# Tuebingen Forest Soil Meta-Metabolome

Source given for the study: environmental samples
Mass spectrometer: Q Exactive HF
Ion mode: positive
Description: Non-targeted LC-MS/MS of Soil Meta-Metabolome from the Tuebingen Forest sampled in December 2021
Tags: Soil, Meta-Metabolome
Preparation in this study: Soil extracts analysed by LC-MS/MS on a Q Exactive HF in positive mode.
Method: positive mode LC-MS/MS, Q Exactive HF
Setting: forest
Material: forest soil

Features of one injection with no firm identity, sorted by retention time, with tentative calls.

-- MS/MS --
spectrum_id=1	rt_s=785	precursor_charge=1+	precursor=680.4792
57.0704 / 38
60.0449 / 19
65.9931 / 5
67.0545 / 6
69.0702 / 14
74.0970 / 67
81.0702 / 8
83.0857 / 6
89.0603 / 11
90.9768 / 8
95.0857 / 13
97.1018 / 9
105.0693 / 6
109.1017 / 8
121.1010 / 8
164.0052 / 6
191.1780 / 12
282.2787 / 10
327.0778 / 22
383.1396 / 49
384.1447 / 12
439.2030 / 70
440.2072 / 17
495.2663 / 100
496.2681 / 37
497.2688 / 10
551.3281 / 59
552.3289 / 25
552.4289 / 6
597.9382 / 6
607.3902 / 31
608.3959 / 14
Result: Tentative composition C42H67NO4P+.
Annotated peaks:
- 57.0704 C4H9+
- 67.0545 C5H7+
- 69.0702 C5H9+
- 81.0702 C6H9+
- 83.0857 C6H11+
- 95.0857 C7H11+
- 97.1018 C7H13+
- 105.0693 C8H9+
- 109.1017 C8H13+
- 282.2787 C18H36NO+
- 327.0778 C18H16O4P+
- 439.2030 C26H32O4P+
- 495.2663 C30H40O4P+
- 551.3281 C34H48O4P+
- 607.3902 C38H56O4P+ (C4H11N lost)

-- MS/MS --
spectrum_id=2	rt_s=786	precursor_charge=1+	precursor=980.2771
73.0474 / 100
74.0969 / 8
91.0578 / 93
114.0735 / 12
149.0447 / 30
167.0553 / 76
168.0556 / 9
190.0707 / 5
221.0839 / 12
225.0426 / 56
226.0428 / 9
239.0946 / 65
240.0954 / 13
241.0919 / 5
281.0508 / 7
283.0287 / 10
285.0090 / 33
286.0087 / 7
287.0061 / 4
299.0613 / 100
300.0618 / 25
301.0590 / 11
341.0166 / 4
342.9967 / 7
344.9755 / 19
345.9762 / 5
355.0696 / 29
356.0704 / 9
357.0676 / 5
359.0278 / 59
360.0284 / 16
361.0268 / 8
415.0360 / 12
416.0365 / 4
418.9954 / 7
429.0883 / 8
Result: Likely siloxane background ion.

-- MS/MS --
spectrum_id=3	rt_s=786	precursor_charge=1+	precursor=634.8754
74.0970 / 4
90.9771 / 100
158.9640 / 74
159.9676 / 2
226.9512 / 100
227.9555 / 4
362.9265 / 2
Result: Likely inorganic or metal-containing ion.

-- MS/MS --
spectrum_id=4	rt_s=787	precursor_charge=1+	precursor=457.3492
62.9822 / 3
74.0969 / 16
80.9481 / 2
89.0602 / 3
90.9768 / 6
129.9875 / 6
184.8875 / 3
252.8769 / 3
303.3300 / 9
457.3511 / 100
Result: Small ions: 89.0602 C4H9O2+, 74.0969 C4H12N+. Possible markers: 89.0602 (polyethylene glycol unit).

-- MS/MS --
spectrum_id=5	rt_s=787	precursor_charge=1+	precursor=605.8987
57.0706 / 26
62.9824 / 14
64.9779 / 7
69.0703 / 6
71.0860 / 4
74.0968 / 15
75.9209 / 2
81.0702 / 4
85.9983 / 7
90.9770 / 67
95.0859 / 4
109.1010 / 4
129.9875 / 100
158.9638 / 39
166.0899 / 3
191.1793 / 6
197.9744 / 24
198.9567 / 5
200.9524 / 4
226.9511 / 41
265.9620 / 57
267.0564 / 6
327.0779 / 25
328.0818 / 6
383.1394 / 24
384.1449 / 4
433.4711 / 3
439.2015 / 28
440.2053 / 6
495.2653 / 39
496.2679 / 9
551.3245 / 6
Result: Likely inorganic or metal-containing ion.

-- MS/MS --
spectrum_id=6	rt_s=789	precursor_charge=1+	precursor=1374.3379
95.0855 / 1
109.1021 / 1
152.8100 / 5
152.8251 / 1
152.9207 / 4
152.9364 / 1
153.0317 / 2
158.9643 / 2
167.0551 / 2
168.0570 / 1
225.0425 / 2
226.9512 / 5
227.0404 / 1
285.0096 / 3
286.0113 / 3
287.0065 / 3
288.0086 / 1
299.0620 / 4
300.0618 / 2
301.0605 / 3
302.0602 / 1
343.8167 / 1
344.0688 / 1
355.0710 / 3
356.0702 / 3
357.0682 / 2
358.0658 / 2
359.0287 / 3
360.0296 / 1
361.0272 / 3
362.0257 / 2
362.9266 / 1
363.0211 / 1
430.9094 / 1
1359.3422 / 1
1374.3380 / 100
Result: Small ions: 95.0855 C7H11+.

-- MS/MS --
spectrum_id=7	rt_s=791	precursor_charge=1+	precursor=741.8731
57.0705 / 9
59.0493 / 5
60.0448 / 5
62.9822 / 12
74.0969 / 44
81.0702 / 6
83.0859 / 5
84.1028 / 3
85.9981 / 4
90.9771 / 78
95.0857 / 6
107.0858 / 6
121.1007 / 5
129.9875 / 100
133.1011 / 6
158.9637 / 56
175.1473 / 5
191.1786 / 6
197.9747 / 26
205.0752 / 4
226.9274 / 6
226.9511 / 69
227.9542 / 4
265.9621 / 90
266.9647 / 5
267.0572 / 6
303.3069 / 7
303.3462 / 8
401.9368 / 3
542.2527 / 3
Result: Small ions: 107.0858 C8H11+, 95.0857 C7H11+, 81.0702 C6H9+, 74.0969 C4H12N+, 60.0448 C2H6NO+, 59.0493 C3H7O+.

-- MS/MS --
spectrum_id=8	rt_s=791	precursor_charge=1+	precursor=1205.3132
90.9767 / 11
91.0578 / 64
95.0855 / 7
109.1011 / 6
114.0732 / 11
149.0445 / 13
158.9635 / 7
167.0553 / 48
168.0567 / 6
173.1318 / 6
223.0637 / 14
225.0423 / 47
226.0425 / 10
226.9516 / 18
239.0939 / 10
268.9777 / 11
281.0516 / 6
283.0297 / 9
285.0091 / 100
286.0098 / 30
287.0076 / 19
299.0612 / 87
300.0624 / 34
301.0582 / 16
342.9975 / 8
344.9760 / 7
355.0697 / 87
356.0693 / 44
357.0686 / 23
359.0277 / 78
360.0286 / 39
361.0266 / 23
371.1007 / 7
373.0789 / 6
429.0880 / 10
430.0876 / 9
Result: Likely siloxane background ion.

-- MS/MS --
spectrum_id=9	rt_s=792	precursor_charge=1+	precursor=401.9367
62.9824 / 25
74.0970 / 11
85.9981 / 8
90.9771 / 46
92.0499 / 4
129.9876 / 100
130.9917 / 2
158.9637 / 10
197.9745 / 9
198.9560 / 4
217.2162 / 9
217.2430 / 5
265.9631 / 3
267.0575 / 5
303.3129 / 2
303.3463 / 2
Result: Likely inorganic or metal-containing ion.

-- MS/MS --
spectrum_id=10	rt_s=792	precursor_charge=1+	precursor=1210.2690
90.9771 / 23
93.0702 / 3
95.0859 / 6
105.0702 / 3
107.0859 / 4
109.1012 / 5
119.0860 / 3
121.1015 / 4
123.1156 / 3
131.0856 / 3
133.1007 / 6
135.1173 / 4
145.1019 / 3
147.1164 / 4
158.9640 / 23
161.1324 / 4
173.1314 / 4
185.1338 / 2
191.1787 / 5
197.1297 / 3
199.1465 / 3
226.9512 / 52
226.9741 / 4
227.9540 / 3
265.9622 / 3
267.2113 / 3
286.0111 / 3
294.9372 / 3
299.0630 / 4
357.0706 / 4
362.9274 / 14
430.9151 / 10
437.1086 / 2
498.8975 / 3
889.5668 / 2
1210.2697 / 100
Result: Small ions: 161.1324 C12H17+, 119.0860 C9H11+, 109.1012 C8H13+, 107.0859 C8H11+, 105.0702 C8H9+, 95.0859 C7H11+, 93.0702 C7H9+.

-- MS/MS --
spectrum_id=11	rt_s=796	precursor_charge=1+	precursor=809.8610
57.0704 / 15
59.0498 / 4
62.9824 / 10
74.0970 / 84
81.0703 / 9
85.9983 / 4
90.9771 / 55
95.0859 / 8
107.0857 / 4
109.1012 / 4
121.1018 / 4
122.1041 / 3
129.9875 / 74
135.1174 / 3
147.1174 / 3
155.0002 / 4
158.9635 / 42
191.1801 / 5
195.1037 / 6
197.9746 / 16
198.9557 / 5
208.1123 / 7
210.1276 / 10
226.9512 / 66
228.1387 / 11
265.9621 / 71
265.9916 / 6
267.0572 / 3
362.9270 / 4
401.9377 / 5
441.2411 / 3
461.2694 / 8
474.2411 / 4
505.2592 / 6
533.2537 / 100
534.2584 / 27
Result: Small ions: 95.0859 C7H11+, 81.0703 C6H9+.

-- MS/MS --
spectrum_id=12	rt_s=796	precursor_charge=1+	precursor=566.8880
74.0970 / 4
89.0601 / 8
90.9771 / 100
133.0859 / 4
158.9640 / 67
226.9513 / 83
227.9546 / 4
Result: Likely inorganic or metal-containing ion.

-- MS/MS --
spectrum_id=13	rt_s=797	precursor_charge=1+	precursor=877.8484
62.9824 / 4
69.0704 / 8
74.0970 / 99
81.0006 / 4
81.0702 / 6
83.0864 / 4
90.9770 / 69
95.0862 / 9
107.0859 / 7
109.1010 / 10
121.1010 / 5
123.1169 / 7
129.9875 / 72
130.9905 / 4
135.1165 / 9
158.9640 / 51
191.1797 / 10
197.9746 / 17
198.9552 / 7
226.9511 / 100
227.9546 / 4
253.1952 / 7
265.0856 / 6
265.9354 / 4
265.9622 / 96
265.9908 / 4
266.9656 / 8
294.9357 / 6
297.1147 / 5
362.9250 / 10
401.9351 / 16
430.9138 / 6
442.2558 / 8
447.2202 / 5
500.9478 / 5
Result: Small ions: 123.1169 C9H15+, 109.1010 C8H13+, 107.0859 C8H11+, 81.0702 C6H9+.

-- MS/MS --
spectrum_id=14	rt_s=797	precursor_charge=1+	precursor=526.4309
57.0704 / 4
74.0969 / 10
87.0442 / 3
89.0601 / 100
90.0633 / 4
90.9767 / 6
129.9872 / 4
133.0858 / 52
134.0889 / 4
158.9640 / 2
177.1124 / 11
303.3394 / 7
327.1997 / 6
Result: Tentative composition C27H60NO8+.
Annotated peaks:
- 57.0704 C4H9+
Ranked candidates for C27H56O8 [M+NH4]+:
- CCCCCCCCCCCCCOCCOCCOCCOCCOCCOCCOCCO (24%)
- CC(C)CCCCCCCCCCOCCOCCOCCOCCOCCOCCOCCO (3%)
- CCCCCCCCCCCC(C)OCCOCCOCCOCCOCCOCCOCCO (in silico) (3%)
- not listed (70%)

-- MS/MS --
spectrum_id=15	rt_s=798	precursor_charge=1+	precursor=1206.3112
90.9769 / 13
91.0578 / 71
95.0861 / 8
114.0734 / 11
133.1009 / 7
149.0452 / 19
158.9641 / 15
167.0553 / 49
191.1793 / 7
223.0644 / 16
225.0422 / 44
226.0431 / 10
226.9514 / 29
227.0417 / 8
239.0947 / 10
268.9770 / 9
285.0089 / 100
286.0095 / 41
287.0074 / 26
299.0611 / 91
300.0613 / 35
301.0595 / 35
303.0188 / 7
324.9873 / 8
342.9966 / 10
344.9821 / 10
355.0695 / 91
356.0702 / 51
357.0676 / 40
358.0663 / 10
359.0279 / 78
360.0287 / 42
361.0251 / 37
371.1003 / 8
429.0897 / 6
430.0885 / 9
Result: Likely siloxane background ion.

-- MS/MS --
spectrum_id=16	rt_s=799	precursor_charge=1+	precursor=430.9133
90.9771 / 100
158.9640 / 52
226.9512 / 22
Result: Reads as salt cluster ion (C6H6O12Na7+).
